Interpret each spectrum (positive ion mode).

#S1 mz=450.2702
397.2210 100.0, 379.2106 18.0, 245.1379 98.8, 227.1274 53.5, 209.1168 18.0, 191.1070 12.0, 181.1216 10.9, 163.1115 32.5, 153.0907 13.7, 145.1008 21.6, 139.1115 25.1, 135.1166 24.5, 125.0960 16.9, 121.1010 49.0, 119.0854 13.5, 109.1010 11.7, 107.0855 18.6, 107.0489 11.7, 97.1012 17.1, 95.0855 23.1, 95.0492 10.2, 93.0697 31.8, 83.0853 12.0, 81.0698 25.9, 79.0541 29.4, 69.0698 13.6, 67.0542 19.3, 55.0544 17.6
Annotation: Ion C21H40NO9+, likely [M+NH4]+ of C21H36O9; structure open. Estimated probability 0.90. It comes off at 5.3 min.
Annotated peaks: 397.2210 C21H33O7+ loss of 2 H2O + NH3 | 379.2106 C21H31O6+ loss of H9NO3 | 245.1379 C12H21O5+ | 227.1274 C12H19O4+ | 209.1168 C12H17O3+ | 191.1070 C12H15O2+ | 181.1216 C11H17O2+ | 163.1115 C11H15O+ | 153.0907 C9H13O2+ | 145.1008 C11H13+ | 139.1115 C9H15O+ | 135.1166 C10H15+ | 125.0960 C8H13O+ | 121.1010 C9H13+ | 119.0854 C9H11+ | 109.1010 C8H13+ | 107.0855 C8H11+ | 107.0489 C7H7O+ | 97.1012 C7H13+ | 95.0855 C7H11+ | 95.0492 C6H7O+ | 93.0697 C7H9+ | 83.0853 C6H11+ | 81.0698 C6H9+ | 79.0541 C6H7+ | 69.0698 C5H9+ | 67.0542 C5H7+ | 55.0544 C4H7+

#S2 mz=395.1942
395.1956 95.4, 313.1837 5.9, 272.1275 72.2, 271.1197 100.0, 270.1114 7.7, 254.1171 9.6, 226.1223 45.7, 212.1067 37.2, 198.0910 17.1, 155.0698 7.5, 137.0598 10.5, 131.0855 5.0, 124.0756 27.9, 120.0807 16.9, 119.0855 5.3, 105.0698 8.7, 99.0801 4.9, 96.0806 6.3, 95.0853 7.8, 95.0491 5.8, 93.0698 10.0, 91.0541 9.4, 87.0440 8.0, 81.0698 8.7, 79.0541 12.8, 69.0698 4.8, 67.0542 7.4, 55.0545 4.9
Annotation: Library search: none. Formula candidates: C21H28N2NaO4+, score 0.09. By mass alone: 155.0698 C8H11O3+, 137.0598 C8H9O2+, 131.0855 C10H11+, 124.0756 C7H10NO+, 120.0807 C8H10N+, 119.0855 C9H11+, 105.0698 C8H9+, 96.0806 C6H10N+, 95.0853 C7H11+, 95.0491 C6H7O+, 93.0698 C7H9+, 91.0541 C7H7+, 87.0440 C4H7O2+, 81.0698 C6H9+, 79.0541 C6H7+, 67.0542 C5H7+. It comes off at 5.4 min.

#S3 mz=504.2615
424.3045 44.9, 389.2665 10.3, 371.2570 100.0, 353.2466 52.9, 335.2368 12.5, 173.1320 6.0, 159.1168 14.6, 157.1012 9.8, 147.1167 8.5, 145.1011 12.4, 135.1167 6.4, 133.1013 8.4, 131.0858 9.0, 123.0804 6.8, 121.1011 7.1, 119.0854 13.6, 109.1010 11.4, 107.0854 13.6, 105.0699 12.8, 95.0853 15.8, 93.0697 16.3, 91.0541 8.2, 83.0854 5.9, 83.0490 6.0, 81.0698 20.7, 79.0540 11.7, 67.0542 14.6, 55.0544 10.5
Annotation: The ion is C24H42NO8S+. Class: Steroids and steroid derivatives. Estimated probability 0.94. It comes off at 5.5 min.
Annotated peaks: 424.3045 C24H42NO5+ loss of SO3 | 173.1320 C13H17+ | 159.1168 C12H15+ | 157.1012 C12H13+ | 147.1167 C11H15+ | 145.1011 C11H13+ | 135.1167 C10H15+ | 133.1013 C10H13+ | 131.0858 C10H11+ | 123.0804 C8H11O+ | 121.1011 C9H13+ | 119.0854 C9H11+ | 109.1010 C8H13+ | 107.0854 C8H11+ | 105.0699 C8H9+ | 95.0853 C7H11+ | 93.0697 C7H9+ | 91.0541 C7H7+ | 83.0854 C6H11+ | 83.0490 C5H7O+ | 81.0698 C6H9+ | 79.0540 C6H7+ | 67.0542 C5H7+ | 55.0544 C4H7+

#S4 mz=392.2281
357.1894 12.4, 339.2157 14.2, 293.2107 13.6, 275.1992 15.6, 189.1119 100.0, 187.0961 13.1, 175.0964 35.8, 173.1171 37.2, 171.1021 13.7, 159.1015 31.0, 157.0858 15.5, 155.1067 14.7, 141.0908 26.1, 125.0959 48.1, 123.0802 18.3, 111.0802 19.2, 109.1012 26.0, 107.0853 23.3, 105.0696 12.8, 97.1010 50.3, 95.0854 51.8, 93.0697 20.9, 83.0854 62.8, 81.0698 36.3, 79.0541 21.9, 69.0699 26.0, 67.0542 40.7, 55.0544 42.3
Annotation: [M+NH4]+ of C18H30O8; best candidate, uncertain: 9-(8-carboxyoctanoylperoxy)-9-oxononanoic acid, O=C(O)CCCCCCCC(=O)OOC(=O)CCCCCCCC(=O)O. Estimated probability 0.57. It comes off at 5.4 min.
Annotated peaks: 357.1894 C18H29O7+ loss of H2O + NH3 | 189.1119 C9H17O4+ | 187.0961 C9H15O4+ | 175.0964 C8H15O4+ | 173.1171 C9H17O3+ | 171.1021 C9H15O3+ | 159.1015 C8H15O3+ | 157.0858 C8H13O3+ | 155.1067 C9H15O2+ | 141.0908 C8H13O2+ | 125.0959 C8H13O+ | 123.0802 C8H11O+ | 111.0802 C7H11O+ | 109.1012 C8H13+ | 107.0853 C8H11+ | 105.0696 C8H9+ | 97.1010 C7H13+ | 95.0854 C7H11+ | 93.0697 C7H9+ | 83.0854 C6H11+ | 81.0698 C6H9+ | 79.0541 C6H7+ | 69.0699 C5H9+ | 67.0542 C5H7+ | 55.0544 C4H7+
Possible structures for C18H30O8 [M+NH4]+ (probability): 9-(8-carboxyoctanoylperoxy)-9-oxononanoic acid, O=C(O)CCCCCCCC(=O)OOC(=O)CCCCCCCC(=O)O (0.57) | not listed (0.43)

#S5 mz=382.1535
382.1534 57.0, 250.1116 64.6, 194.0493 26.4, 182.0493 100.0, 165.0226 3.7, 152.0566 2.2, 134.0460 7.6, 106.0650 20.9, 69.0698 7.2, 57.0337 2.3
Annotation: [M+H]+ of C16H23N5O4S, probably CSc1nc(NCC=C(C)C)c2ncn(C3OC(CO)C(O)C3O)c2n1. Class: Purine nucleosides. Estimated probability 0.78. It comes off at 5.4 min.
Annotated peaks: 382.1534 precursor | 250.1116 C11H16N5S+ from *n1cnc2c(NCC=C(C)C)nc(SC)nc21 | 194.0493 C7H8N5S+ loss of C9H16O4 | 182.0493 C6H8N5S+ | 134.0460 C5H4N5+ | 106.0650 C7H8N+ | 69.0698 C5H9+ from *CC=C(C)C
Possible structures for C16H23N5O4S [M+H]+ (probability): CSc1nc(NCC=C(C)C)c2ncn(C3OC(CO)C(O)C3O)c2n1 (0.78) | not listed (0.22)

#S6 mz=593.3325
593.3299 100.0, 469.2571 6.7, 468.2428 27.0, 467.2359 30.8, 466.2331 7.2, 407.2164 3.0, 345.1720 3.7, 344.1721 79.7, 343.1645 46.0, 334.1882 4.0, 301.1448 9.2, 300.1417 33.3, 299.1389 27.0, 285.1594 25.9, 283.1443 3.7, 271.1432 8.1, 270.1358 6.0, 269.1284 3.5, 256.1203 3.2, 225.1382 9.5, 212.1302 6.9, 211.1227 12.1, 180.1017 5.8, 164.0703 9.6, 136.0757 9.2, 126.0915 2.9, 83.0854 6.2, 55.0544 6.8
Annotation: Ion C33H45N4O6+, likely [M+H]+ of C33H44N4O6; structure open. Class: Tetrapyrroles and derivatives. Estimated probability 0.77. It comes off at 5.4 min.
Annotated peaks: 593.3299 precursor | 469.2571 C28H37O6+ loss of C5H8N4 | 466.2331 C26H32N3O5+ loss of C7H13NO | 344.1721 C19H24N2O4+• | 343.1645 C19H23N2O4+ | 300.1417 C12H20N4O5+• | 299.1389 C17H19N2O3+ | 285.1594 C17H21N2O2+ | 283.1443 C17H19N2O2+ | 271.1432 C16H19N2O2+ | 269.1284 C16H17N2O2+ | 225.1382 C15H17N2+ | 211.1227 C14H15N2+ | 180.1017 C10H14NO2+ | 164.0703 C9H10NO2+ | 136.0757 C8H10NO+ | 83.0854 C6H11+ | 55.0544 C4H7+
Possible structures for C33H44N4O6 [M+H]+ (probability): Urobilinogen, CCC1=C(C)C(Cc2[nH]c(Cc3[nH]c(CC4NC(=O)C(C)=C4CC)c(C)c3CCC(=O)O)c(CCC(=O)O)c2C)NC1=O (0.51) | CCC=C(C)C(Cc1[nH]c(C=C2N=C(CC3NC(=O)C(C)=C3CC)C(C)=C2CCC(=O)O)c(CCC(=O)O)c1C)NC=O (0.09) | not listed (0.40)

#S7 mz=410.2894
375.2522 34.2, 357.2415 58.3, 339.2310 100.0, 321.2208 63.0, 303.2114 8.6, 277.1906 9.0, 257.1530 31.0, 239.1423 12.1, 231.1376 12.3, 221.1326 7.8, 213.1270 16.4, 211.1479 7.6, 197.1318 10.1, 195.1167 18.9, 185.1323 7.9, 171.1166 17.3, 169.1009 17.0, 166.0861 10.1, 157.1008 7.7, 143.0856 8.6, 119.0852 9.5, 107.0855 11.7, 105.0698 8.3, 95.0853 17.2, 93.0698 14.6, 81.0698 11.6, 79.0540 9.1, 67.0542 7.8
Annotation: Best ion formula, uncertain: C23H40NO5+. Estimated probability 0.69. It comes off at 5.4 min.
Annotated peaks: 375.2522 C23H35O4+ loss of H2O + NH3 | 357.2415 C23H33O3+ loss of 2 H2O + NH3 | 339.2310 C23H31O2+ loss of H9NO3 | 321.2208 C23H29O+ loss of H11NO4 | 221.1326 C17H17+ loss of C6H23NO5 | 213.1270 C15H17O+ loss of C8H23NO4 | 211.1479 C16H19+ loss of C7H21NO5 | 197.1318 C15H17+ | 195.1167 C15H15+ | 185.1323 C14H17+ | 171.1166 C13H15+ | 169.1009 C13H13+ | 166.0861 C9H12NO2+ | 157.1008 C12H13+ | 143.0856 C11H11+ | 119.0852 C9H11+ | 107.0855 C8H11+ | 105.0698 C8H9+ | 95.0853 C7H11+ | 93.0698 C7H9+ | 81.0698 C6H9+ | 79.0540 C6H7+ | 67.0542 C5H7+
Possible structures for C23H36O5 [M+NH4]+ (probability): CC(CC(=O)O)C1CCC2C3C(=O)CC4CC(O)CCC4(C)C3CC(O)C12C (0.37) | 20,22-dihydrodigoxigenin, CC12CCC(O)CC1CCC1C2CC(O)C2(C)C(C3COC(=O)C3)CCC12O (0.12) | CC12CCC(=O)CC1CC(O)C1C2CC(O)C2(C)C(CCCC(=O)O)CCC12 (0.05) | CC(CCC(=O)O)C1CCC2C3C(O)CC4CC(O)CCC4(C)C3CC3OC312 (0.05) | not listed (0.41)

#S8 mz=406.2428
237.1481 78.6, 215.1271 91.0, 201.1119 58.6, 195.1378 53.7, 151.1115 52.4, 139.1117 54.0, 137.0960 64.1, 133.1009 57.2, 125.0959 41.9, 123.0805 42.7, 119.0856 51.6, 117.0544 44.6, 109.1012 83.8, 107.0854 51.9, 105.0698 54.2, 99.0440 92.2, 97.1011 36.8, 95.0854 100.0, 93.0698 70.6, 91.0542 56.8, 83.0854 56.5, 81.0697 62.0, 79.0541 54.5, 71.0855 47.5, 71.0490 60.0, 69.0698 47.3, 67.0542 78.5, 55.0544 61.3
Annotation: Ion C19H36NO8+, likely [M+NH4]+ of C19H32O8; structure open. Estimated probability 0.82. It comes off at 5.4 min.
Annotated peaks: 215.1271 C11H19O4+ loss of C8H17NO4 | 201.1119 C10H17O4+ | 195.1378 C12H19O2+ | 151.1115 C10H15O+ | 139.1117 C9H15O+ | 137.0960 C9H13O+ | 133.1009 C10H13+ | 125.0959 C8H13O+ | 123.0805 C8H11O+ | 119.0856 C9H11+ | 117.0544 C5H9O3+ | 109.1012 C8H13+ | 107.0854 C8H11+ | 105.0698 C8H9+ | 99.0440 C5H7O2+ | 97.1011 C7H13+ | 95.0854 C7H11+ | 93.0698 C7H9+ | 91.0542 C7H7+ | 83.0854 C6H11+ | 81.0697 C6H9+ | 79.0541 C6H7+ | 71.0855 C5H11+ | 71.0490 C4H7O+ | 69.0698 C5H9+ | 67.0542 C5H7+ | 55.0544 C4H7+

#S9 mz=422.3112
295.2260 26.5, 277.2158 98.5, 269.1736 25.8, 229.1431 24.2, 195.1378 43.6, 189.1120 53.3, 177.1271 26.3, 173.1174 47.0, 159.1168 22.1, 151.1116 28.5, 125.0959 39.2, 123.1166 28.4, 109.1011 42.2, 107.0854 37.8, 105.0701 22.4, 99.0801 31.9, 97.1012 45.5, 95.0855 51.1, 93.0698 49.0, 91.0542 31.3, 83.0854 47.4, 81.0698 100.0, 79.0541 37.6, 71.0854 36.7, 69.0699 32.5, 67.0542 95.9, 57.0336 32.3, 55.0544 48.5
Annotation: Likely the lipid MG 18:1;O3 (C21H40O7, [M+NH4]+). Estimated probability 0.83. It comes off at 5.4 min.
Annotated peaks: 295.2260 C18H31O3+ loss of C3H13NO4 | 277.2158 C18H29O2+ loss of C3H15NO5 | 229.1431 C12H21O4+ loss of C9H23NO3 | 195.1378 C12H19O2+ | 189.1120 C9H17O4+ | 177.1271 C12H17O+ | 173.1174 C9H17O3+ | 159.1168 C12H15+ | 151.1116 C10H15O+ | 125.0959 C8H13O+ | 123.1166 C9H15+ | 109.1011 C8H13+ | 107.0854 C8H11+ | 105.0701 C8H9+ | 99.0801 C6H11O+ | 97.1012 C7H13+ | 95.0855 C7H11+ | 93.0698 C7H9+ | 91.0542 C7H7+ | 83.0854 C6H11+ | 81.0698 C6H9+ | 79.0541 C6H7+ | 71.0854 C5H11+ | 69.0699 C5H9+ | 67.0542 C5H7+ | 57.0336 C3H5O+ | 55.0544 C4H7+

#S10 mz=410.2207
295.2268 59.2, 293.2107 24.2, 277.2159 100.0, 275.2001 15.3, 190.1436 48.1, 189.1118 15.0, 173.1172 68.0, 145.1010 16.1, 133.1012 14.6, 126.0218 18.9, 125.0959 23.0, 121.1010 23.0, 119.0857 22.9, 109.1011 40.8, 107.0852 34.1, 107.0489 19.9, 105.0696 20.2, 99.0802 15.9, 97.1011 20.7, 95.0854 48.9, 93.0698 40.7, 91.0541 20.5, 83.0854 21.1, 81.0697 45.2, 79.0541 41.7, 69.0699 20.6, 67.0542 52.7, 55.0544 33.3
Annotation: The ion is C18H36NO7S+. Estimated probability 0.90. It comes off at 5.3 min.
Annotated peaks: 190.1436 C9H20NO3+ | 189.1118 C9H17O4+ | 173.1172 C9H17O3+ | 145.1010 C11H13+ | 133.1012 C10H13+ | 125.0959 C8H13O+ | 121.1010 C9H13+ | 119.0857 C9H11+ | 109.1011 C8H13+ | 107.0852 C8H11+ | 107.0489 C7H7O+ | 105.0696 C8H9+ | 99.0802 C6H11O+ | 97.1011 C7H13+ | 95.0854 C7H11+ | 93.0698 C7H9+ | 91.0541 C7H7+ | 83.0854 C6H11+ | 81.0697 C6H9+ | 79.0541 C6H7+ | 69.0699 C5H9+ | 67.0542 C5H7+ | 55.0544 C4H7+

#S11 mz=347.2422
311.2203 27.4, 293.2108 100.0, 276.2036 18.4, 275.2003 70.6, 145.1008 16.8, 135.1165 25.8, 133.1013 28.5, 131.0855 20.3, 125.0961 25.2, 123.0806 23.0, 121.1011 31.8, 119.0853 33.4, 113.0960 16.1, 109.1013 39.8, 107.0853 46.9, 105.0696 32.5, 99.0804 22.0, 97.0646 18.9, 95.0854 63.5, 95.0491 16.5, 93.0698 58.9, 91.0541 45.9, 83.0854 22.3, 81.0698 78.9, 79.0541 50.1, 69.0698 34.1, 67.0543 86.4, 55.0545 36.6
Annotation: A weak lead: FA 18:1;O4, C18H34O6, [M+H]+. Estimated probability 0.52. It comes off at 5.4 min.
Annotated peaks: 311.2203 C18H31O4+ loss of 2 H2O | 293.2108 C18H29O3+ loss of 3 H2O | 275.2003 C18H27O2+ loss of H8O4 | 145.1008 C11H13+ | 135.1165 C10H15+ | 133.1013 C10H13+ | 131.0855 C10H11+ | 125.0961 C8H13O+ | 123.0806 C8H11O+ | 121.1011 C9H13+ | 119.0853 C9H11+ | 113.0960 C7H13O+ | 109.1013 C8H13+ | 107.0853 C8H11+ | 105.0696 C8H9+ | 99.0804 C6H11O+ | 97.0646 C6H9O+ | 95.0854 C7H11+ | 95.0491 C6H7O+ | 93.0698 C7H9+ | 91.0541 C7H7+ | 83.0854 C6H11+ | 81.0698 C6H9+ | 79.0541 C6H7+ | 69.0698 C5H9+ | 67.0543 C5H7+ | 55.0545 C4H7+

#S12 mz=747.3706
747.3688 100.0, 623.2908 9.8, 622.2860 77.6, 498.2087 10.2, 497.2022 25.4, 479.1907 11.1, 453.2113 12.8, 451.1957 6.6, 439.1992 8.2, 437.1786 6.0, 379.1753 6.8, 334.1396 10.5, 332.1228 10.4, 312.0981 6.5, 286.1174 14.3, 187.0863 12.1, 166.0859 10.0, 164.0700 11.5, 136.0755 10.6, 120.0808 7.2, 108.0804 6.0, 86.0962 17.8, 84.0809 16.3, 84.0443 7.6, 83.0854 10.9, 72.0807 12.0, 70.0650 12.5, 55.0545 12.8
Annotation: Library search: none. No confident formula. By mass alone: 136.0755 C8H10NO+, 120.0808 C8H10N+, 108.0804 C7H10N+, 86.0962 C5H12N+, 84.0809 C5H10N+, 84.0443 C4H6NO+, 83.0854 C6H11+, 72.0807 C4H10N+, 70.0650 C4H8N+, 55.0545 C4H7+. It comes off at 5.4 min.

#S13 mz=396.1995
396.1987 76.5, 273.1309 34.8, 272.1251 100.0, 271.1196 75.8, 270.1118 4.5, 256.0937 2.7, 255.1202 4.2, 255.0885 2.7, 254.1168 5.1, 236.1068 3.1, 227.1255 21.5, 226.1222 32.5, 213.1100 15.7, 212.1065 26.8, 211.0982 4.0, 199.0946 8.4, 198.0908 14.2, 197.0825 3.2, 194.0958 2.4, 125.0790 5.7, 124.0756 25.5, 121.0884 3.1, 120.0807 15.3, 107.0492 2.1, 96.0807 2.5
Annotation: Best ion formula, uncertain: C23H27N2O4+. The selected precursor is its M+1 isotope peak. Estimated probability 0.65. It comes off at 5.5 min.

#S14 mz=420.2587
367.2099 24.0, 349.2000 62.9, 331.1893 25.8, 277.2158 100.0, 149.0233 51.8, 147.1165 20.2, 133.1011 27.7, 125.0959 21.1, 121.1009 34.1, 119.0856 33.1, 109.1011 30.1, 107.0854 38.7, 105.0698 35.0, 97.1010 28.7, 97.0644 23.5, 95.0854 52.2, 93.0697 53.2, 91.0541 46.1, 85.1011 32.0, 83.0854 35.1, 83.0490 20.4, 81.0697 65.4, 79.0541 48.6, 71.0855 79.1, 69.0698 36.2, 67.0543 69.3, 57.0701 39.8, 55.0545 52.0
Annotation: Ion C20H38NO8+, likely [M+NH4]+ of C20H34O8; structure open. Estimated probability 0.87. It comes off at 5.3 min.
Annotated peaks: 367.2099 C20H31O6+ loss of 2 H2O + NH3 | 349.2000 C20H29O5+ loss of H9NO3 | 331.1893 C20H27O4+ loss of H11NO4 | 277.2158 C18H29O2+ loss of C2H9NO6 | 149.0233 C8H5O3+ | 147.1165 C11H15+ | 133.1011 C10H13+ | 125.0959 C8H13O+ | 121.1009 C9H13+ | 119.0856 C9H11+ | 109.1011 C8H13+ | 107.0854 C8H11+ | 105.0698 C8H9+ | 97.1010 C7H13+ | 97.0644 C6H9O+ | 95.0854 C7H11+ | 93.0697 C7H9+ | 91.0541 C7H7+ | 85.1011 C6H13+ | 83.0854 C6H11+ | 83.0490 C5H7O+ | 81.0697 C6H9+ | 79.0541 C6H7+ | 71.0855 C5H11+ | 69.0698 C5H9+ | 67.0543 C5H7+ | 57.0701 C4H9+ | 55.0545 C4H7+
Possible structures for C20H34O8 [M+NH4]+ (probability): 5S-HETE di-endoperoxide, CCCCCC(O)CCC1OOC(C=CC(O)CCCC(=O)O)C2CC1OO2 (0.15) | not listed (0.85)

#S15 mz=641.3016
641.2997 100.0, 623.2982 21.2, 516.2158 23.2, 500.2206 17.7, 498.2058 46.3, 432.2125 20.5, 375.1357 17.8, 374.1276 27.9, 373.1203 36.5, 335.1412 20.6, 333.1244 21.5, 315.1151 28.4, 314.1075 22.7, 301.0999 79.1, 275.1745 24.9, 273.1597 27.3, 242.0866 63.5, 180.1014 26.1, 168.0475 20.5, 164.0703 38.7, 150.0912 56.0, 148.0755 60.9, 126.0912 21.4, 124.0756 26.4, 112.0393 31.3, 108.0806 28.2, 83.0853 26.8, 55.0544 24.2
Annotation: Best ion formula, uncertain: C33H45N4O7S+. This scan alone may not settle the call. Estimated probability 0.70. It comes off at 5.4 min.
Annotated peaks: 641.2997 precursor | 516.2158 C26H34N3O6S+ loss of C7H11NO | 500.2206 C26H34N3O5S+ loss of C7H11NO2 | 498.2058 C26H32N3O5S+ loss of C7H13NO2 | 432.2125 C22H30N3O6+ | 375.1357 C19H23N2O4S+ | 374.1276 C16H24NO7S+ | 373.1203 C19H21N2O4S+ | 315.1151 C17H19N2O2S+ | 275.1745 C16H23N2O2+ | 273.1597 C16H21N2O2+ | 242.0866 C14H14N2S+• | 180.1014 C10H14NO2+ | 168.0475 C8H10NOS+ | 164.0703 C9H10NO2+ | 150.0912 C9H12NO+ | 148.0755 C9H10NO+ | 126.0912 C7H12NO+ | 124.0756 C7H10NO+ | 112.0393 C5H6NO2+ | 108.0806 C7H10N+ | 83.0853 C6H11+ | 55.0544 C4H7+
Possible structures for C33H44N4O7S [M+H]+ (probability): CCC1=C(C)C(=O)NC1Cc1[nH]c(Cc2[nH]c(CC3NC4(OO4)C(CCS)=C3C)c(C)c2CCC(=O)O)c(CCC(=O)O)c1C (0.06) | C=CC1=C(O)NC(CC2NC(=Cc3[nH]c(C=C4NC(=O)C(C)C4C(C)S)c(C)c3CCC(=O)O)C(CCC(=O)O)=C2CO)C1C (0.04) | not listed (0.90)

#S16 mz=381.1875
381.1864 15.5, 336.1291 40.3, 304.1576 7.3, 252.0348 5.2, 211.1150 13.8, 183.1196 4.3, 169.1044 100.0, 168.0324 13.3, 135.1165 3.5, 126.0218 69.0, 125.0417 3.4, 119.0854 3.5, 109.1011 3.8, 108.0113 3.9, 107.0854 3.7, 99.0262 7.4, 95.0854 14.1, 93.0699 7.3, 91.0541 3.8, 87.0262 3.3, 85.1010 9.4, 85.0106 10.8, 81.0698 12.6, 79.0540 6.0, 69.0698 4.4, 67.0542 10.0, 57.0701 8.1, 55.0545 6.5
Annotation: Best ion formula, uncertain: C18H30NaO7+. Another ion of the same compound would help confirm this. Some main peaks are unassigned, so the spectrum may be mixed. It comes off at 5.4 min.

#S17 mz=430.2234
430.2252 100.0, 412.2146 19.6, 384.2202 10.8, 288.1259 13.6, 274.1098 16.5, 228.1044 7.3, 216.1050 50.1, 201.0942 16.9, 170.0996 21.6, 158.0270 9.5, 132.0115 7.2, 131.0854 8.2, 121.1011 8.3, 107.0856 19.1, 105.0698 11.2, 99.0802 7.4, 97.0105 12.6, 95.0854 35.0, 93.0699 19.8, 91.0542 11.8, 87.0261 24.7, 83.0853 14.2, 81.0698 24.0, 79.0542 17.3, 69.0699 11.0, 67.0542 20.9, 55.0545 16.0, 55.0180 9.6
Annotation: Best ion formula, uncertain: C21H36NO6S+. This scan alone may not settle the call. Estimated probability 0.74. It comes off at 5.4 min.
Annotated peaks: 430.2252 precursor | 412.2146 C21H34NO5S+ loss of H2O | 384.2202 C20H34NO4S+ loss of CH2O2 | 288.1259 C13H22NO4S+ loss of C8H14O2 | 274.1098 C12H20NO4S+ loss of C9H16O2 | 228.1044 C11H18NO2S+ | 216.1050 C10H18NO2S+ | 201.0942 C10H17O2S+ | 170.0996 C9H16NS+ | 158.0270 C6H8NO2S+ | 132.0115 C4H6NO2S+ | 131.0854 C10H11+ | 121.1011 C9H13+ | 107.0856 C8H11+ | 105.0698 C8H9+ | 99.0802 C6H11O+ | 97.0105 C5H5S+ | 95.0854 C7H11+ | 93.0699 C7H9+ | 91.0542 C7H7+ | 87.0261 C4H7S+ | 83.0853 C6H11+ | 81.0698 C6H9+ | 79.0542 C6H7+ | 69.0699 C5H9+ | 67.0542 C5H7+ | 55.0545 C4H7+ | 55.0180 C3H3O+

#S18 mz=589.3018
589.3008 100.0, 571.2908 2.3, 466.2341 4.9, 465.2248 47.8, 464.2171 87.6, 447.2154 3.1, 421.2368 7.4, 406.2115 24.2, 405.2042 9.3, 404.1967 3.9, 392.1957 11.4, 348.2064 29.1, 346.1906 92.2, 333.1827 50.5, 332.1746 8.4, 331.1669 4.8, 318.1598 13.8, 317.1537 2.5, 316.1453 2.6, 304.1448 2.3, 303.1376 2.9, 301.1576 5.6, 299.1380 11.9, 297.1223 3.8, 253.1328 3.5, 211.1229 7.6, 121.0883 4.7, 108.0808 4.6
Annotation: Ion C33H41N4O6+, likely [M+H]+ of C33H40N4O6; structure open. Estimated probability 0.85. It comes off at 5.4 min.
Annotated peaks: 589.3008 precursor | 466.2341 C26H32N3O5+ loss of C7H9NO | 465.2248 C26H31N3O5+• | 464.2171 C26H30N3O5+ loss of C7H11NO | 406.2115 C24H28N3O3+ loss of C9H13NO3 | 404.1967 C24H26N3O3+ loss of C9H15NO3 | 392.1957 C23H26N3O3+ loss of C10H15NO3 | 348.2064 C22H26N3O+ | 346.1906 C22H24N3O+ | 333.1827 C21H23N3O+• | 332.1746 C21H22N3O+ | 318.1598 C20H20N3O+ | 301.1576 C22H21O+ | 299.1380 C17H19N2O3+ | 297.1223 C17H17N2O3+ | 211.1229 C14H15N2+ | 108.0808 C7H10N+
Possible structures for C33H40N4O6 [M+H]+ (probability): CC=C1C(=CC2=NC(=Cc3[nH]c(CC4NC(=O)C(CC)=C4C)c(C)c3CCC(=O)O)C(CCC(=O)O)=C2C)NC(=O)C1C (in silico) (0.10) | not listed (0.90)

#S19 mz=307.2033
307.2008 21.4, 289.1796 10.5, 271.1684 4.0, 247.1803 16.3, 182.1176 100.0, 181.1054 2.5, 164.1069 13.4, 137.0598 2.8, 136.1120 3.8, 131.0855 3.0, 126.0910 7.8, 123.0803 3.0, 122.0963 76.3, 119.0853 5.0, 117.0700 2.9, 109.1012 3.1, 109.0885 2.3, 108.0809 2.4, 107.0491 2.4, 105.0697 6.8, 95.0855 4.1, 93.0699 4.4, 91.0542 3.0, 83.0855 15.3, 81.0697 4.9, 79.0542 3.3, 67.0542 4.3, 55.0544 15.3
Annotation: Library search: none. No confident formula. By mass alone: 164.1069 C10H14NO+, 122.0963 C8H12N+, 119.0853 C9H11+, 105.0697 C8H9+, 83.0855 C6H11+, 55.0544 C4H7+. It comes off at 5.3 min.

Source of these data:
Sample origin: Mus musculus
Mass spectrometer: Q Exactive
Project: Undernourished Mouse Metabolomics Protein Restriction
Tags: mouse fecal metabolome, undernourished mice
